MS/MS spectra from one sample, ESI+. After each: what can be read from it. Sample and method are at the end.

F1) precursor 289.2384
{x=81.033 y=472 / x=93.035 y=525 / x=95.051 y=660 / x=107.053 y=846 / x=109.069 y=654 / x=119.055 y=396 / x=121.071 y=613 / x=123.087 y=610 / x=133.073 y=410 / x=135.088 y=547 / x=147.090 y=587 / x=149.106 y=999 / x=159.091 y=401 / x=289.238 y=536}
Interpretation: Small ions: 81.033 C5H5O+. Formula: undetermined. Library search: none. Retention time: 459 s.

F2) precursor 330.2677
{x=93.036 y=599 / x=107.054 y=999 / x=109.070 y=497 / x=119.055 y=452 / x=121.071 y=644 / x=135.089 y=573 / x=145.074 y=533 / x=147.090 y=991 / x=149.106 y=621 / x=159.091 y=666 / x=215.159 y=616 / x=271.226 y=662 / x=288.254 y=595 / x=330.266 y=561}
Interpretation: Formula: undetermined. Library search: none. Retention time: 460 s.

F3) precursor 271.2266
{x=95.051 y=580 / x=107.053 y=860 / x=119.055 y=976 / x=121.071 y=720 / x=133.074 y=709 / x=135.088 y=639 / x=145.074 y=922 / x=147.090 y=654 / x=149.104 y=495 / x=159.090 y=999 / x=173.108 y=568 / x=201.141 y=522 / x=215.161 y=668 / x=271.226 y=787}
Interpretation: Formula: undetermined. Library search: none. Retention time: 460 s.

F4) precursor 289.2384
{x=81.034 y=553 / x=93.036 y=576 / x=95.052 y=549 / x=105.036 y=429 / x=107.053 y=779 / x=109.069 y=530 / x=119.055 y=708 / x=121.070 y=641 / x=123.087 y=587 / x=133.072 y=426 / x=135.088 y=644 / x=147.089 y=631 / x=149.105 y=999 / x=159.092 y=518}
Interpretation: Small ions: 81.034 C5H5O+. Formula: undetermined. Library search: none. Retention time: 461 s.

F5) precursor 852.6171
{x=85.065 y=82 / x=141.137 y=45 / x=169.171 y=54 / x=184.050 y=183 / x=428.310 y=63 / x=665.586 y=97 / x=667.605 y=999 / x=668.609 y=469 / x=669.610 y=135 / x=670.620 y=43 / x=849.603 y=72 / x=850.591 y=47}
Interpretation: Tentative composition C48H87NO9P+. Retention time: 472 s.

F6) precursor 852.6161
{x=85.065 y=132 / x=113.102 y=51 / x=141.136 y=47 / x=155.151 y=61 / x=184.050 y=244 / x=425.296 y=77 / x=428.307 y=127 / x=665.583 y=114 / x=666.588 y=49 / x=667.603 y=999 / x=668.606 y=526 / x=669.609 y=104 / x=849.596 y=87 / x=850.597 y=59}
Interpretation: Tentative composition C48H87NO9P+. Retention time: 473 s.
Fragment ions: 85.065 C5H9O+ | 665.583 C38H82O6P+ (C10H5NO3 lost) | 667.603 C45H79O3+ (C3H8NO6P lost)

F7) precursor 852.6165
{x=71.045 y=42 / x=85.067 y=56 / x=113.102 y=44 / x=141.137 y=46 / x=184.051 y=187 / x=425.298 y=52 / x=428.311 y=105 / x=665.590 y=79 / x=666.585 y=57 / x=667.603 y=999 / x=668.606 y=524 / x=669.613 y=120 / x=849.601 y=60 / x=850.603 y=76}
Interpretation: Tentative composition C48H87NO9P+. Retention time: 478 s.
Fragment ions: 667.603 C45H79O3+ (C3H8NO6P lost)

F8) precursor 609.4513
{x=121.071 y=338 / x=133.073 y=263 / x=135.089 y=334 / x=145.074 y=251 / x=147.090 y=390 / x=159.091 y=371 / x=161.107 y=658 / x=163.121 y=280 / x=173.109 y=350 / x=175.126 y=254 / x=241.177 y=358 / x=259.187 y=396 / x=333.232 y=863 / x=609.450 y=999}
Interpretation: Formula: undetermined. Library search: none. Retention time: 478 s.

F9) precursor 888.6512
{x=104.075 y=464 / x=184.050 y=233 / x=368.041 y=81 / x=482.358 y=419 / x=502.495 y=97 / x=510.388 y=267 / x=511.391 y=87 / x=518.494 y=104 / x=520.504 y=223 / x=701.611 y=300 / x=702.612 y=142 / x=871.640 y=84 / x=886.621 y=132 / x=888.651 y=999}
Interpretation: Formula: undetermined. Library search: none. Retention time: 489 s.

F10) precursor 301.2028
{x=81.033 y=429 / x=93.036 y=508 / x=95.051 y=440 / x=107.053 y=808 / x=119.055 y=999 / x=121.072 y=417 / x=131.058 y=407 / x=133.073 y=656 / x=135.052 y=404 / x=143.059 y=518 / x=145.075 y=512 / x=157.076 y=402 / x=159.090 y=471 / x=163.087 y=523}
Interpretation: Small ions: 157.076 C10H9N2+. Formula: undetermined. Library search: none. Retention time: 498 s.

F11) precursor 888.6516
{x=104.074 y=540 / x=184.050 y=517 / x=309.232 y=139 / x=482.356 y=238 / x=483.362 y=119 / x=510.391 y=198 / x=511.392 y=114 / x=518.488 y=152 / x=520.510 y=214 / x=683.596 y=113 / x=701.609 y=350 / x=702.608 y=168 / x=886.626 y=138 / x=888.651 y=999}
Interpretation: Formula: undetermined. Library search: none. Retention time: 503 s.

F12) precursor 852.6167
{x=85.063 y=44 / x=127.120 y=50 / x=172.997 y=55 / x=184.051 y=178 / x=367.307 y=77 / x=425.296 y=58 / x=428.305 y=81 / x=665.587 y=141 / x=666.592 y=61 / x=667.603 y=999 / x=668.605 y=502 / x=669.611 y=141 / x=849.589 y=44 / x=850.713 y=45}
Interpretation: Tentative composition C48H87NO9P+. Retention time: 507 s.
Fragment ions: 184.051 C12H8O2+• | 667.603 C45H79O3+ (C3H8NO6P lost)

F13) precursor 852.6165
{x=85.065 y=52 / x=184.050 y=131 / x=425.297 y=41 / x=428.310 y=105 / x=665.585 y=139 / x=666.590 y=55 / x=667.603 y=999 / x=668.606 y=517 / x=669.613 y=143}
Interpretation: Tentative composition C48H87NO9P+. Retention time: 510 s.
Fragment ions: 85.065 C5H9O+ | 667.603 C45H79O3+ (C3H8NO6P lost)

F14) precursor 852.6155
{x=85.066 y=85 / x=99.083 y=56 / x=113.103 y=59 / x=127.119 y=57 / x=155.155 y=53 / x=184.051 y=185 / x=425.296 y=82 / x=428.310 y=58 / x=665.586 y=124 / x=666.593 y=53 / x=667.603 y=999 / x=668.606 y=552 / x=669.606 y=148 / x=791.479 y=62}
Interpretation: Tentative composition C48H87NO9P+. Retention time: 512 s.
Fragment ions: 85.066 C5H9O+ | 666.593 C41H81NO3P+ (C7H6O6 lost) | 667.603 C45H79O3+ (C3H8NO6P lost)

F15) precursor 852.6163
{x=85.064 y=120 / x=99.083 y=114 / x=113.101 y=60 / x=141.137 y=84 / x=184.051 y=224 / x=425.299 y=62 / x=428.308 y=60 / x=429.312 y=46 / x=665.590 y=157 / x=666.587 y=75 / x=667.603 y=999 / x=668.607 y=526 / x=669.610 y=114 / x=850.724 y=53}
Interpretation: Tentative composition C48H87NO9P+. Retention time: 515 s.
Fragment ions: 85.064 C5H9O+ | 429.312 C24H46O4P+ | 667.603 C45H79O3+ (C3H8NO6P lost)

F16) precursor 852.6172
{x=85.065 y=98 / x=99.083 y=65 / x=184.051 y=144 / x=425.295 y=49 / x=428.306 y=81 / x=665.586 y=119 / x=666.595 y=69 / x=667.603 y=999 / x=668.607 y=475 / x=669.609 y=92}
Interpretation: Tentative composition C48H87NO9P+. Retention time: 516 s.
Fragment ions: 85.065 C5H9O+ | 184.051 C12H8O2+• | 666.595 C41H81NO3P+ (C7H6O6 lost) | 667.603 C45H79O3+ (C3H8NO6P lost)

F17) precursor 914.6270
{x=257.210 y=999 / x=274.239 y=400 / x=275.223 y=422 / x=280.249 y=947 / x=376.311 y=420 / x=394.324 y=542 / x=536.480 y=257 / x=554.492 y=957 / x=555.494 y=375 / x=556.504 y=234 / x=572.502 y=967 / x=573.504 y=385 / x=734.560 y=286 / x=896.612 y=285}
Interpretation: Precursor loses C6H12O6 to 734.560. Formula: undetermined. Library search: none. Retention time: 525 s.

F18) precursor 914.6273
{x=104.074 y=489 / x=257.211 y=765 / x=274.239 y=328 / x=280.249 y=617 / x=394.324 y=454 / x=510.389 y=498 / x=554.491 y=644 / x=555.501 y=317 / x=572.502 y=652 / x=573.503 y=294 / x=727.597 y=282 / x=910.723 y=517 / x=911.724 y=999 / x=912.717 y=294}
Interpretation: Formula: undetermined. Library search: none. Retention time: 527 s.

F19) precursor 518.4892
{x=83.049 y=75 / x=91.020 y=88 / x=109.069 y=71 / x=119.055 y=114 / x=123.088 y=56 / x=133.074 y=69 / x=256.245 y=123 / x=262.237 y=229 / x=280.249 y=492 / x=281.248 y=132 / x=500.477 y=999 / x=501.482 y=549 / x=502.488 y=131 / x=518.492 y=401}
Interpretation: Precursor loses H2O to 500.477. Small ions: 83.049 C5H7O+. Formula: undetermined. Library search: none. Retention time: 545 s.

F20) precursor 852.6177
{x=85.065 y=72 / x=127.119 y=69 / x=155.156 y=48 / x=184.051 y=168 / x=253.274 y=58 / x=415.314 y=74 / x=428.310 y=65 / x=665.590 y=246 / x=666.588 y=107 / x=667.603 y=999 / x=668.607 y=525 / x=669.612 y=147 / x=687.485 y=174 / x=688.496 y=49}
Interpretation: Tentative composition C48H87NO9P+. Retention time: 547 s.
Fragment ions: 85.065 C5H9O+ | 667.603 C45H79O3+ (C3H8NO6P lost)

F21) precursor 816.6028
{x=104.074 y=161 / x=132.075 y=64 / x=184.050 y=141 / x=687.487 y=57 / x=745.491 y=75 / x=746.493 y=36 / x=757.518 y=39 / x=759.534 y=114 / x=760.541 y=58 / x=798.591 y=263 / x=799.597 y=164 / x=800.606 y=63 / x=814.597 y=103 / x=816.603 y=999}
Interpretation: Precursor loses H2O to 798.591. Formula: undetermined. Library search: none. Retention time: 548 s.

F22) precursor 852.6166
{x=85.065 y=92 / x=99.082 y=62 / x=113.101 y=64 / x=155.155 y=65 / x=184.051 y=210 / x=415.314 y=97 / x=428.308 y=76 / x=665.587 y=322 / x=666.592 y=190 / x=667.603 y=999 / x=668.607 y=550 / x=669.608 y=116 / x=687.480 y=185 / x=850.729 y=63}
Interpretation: Tentative composition C48H87NO9P+. Retention time: 549 s.
Fragment ions: 85.065 C5H9O+ | 184.051 C12H8O2+• | 666.592 C45H78O3+• | 667.603 C45H79O3+ (C3H8NO6P lost)

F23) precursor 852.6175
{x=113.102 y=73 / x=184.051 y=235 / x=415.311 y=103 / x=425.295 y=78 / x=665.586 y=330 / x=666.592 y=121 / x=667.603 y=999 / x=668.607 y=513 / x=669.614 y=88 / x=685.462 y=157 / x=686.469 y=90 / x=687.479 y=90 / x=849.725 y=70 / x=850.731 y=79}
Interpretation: Tentative composition C48H87NO9P+. Retention time: 554 s.
Fragment ions: 667.603 C45H79O3+ (C3H8NO6P lost)

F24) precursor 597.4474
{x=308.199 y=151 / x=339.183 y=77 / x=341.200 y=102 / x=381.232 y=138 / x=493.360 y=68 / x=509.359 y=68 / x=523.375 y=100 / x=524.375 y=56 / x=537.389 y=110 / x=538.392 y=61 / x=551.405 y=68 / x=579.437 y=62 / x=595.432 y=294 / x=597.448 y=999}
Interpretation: Precursor loses H2O to 579.437, C2H6O to 551.405. Formula: undetermined. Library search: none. Retention time: 561 s.

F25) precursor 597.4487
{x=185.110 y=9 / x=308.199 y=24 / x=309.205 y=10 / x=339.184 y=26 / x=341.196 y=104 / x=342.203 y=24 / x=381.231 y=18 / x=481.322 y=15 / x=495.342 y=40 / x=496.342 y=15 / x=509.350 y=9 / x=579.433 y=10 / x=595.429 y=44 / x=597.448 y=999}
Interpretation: Tentative formulas, best first: C33H61N2O7+, score 0.26. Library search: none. Retention time: 563 s.

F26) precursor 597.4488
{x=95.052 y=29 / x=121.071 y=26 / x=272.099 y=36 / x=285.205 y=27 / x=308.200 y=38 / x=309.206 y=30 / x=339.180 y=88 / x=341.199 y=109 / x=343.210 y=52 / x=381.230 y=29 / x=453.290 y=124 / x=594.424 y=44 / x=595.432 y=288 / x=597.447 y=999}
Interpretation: Formula: undetermined. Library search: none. Retention time: 571 s.

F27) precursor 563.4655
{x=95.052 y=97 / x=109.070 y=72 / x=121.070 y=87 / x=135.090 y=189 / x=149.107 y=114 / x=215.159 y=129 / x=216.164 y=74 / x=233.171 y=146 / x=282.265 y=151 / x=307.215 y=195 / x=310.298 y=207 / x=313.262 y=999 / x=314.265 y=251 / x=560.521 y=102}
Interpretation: Small ions: 149.107 C9H13N2+. Tentative formulas, best first: C30H63N2O7+, score 0.30. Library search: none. Retention time: 575 s.

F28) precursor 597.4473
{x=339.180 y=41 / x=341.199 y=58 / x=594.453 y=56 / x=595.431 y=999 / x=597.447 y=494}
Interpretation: Tentative formulas, best first: C33H61N2O7+, score 0.10. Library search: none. Retention time: 577 s.

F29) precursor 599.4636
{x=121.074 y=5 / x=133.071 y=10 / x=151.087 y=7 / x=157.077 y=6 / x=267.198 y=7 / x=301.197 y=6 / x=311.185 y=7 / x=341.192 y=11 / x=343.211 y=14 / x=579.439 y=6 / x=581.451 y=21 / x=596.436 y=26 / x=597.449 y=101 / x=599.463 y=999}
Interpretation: Precursor loses H2O to 581.451. Small ions: 151.087 C8H11N2O+. Formula: undetermined. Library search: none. Retention time: 578 s.

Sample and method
Organism: Sarcophyton trocheliophorum
Acquired on: maXis
Study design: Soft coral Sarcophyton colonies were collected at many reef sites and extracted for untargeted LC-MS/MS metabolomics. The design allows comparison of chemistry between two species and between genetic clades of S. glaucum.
Material: soft coral tissue, dried
Latitude and longitude as deposited: 7.08 N, 134.26 E
Extract: dichloromethane-methanol (1:1)
Method: C18 reverse phase, ESI positive, maXis
Study: Sarcophyton coral samples from Palau
Repository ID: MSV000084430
